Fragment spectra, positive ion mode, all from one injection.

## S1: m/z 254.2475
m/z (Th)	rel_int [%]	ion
55.0544	6.5	C4H7+
57.0703	14.4	C4H9+
59.9312	5.6
60.0447	14.7	C2H6NO+
69.0701	34.4	C5H9+
83.0857	29.1	C6H11+
97.1010	9.3	C7H13+
111.1169	9.1	C8H15+
117.9597	9.8
172.0861	8.4
195.1371	8.4
212.2373	43.4	C14H30N+
254.2475	100.0	C16H32NO+ (precursor)
Result: C16H32NO+; most likely C16H31NO as [M+H]+. No structure assigned. (p = 0.78). Retention time: 9.0 min.

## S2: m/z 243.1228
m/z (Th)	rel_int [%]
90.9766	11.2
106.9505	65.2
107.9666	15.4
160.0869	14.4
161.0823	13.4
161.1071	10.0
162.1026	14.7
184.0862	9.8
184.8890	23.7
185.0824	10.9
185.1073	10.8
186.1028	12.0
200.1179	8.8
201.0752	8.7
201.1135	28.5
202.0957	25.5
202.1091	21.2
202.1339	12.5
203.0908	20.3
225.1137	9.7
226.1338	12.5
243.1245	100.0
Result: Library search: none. Formula: undetermined. Losses from the precursor: C3H6 to 201.0752, HNCO to 200.1179. Retention time: 11.8 min.

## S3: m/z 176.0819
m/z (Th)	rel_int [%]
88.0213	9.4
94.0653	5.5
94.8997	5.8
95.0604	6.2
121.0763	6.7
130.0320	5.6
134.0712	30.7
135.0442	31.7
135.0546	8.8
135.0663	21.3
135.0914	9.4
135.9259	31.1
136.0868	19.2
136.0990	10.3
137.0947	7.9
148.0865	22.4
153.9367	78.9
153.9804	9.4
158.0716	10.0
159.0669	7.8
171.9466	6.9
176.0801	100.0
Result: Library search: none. Formula: undetermined. Losses from the precursor: H2O to 158.0716, CO to 148.0865, C2H2O to 134.0712. Retention time: 8.0 min.

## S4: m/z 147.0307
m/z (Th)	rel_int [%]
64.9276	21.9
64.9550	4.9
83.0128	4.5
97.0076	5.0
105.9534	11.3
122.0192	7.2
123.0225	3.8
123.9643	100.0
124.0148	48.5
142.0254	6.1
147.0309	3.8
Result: Reads as inorganic or metal-containing ion. A better scan would help confirm this. (p = 0.77). Retention time: 5.7 min.

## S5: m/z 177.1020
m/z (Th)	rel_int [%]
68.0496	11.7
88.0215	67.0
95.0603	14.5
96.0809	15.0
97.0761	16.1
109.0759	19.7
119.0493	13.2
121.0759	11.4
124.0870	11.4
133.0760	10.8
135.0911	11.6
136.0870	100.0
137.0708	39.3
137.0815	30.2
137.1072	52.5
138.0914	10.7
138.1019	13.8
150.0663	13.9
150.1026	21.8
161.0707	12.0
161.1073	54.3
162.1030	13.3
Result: Ion formula C10H13N2O+; adduct and structure open. A better scan would help confirm this. Retention time: 11.0 min.

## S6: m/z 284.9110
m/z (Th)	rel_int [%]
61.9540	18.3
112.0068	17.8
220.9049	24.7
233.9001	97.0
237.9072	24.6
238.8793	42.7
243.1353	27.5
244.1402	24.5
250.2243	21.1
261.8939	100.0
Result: Reads as inorganic or metal-containing ion. (p = 0.80). Retention time: 7.5 min.

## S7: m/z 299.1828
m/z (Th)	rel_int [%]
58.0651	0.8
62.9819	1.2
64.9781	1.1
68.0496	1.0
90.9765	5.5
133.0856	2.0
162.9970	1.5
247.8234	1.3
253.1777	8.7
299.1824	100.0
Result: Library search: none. Formula: undetermined. Losses from the precursor: CH2O2 to 253.1777. Retention time: 11.8 min.

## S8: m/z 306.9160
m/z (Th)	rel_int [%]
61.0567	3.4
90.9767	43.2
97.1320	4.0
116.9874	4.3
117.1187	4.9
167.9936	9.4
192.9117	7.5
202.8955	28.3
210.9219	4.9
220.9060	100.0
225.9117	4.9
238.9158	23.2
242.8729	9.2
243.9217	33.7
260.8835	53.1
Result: Reads as inorganic or metal-containing ion. (p = 0.80). Retention time: 8.4 min.

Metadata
Source given for the study: food fermentation metagenome
Instrument: Q Exactive
Preparation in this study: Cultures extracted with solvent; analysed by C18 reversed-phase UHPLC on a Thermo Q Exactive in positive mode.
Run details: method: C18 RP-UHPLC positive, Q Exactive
Study: cheese cultures - Jan 2018
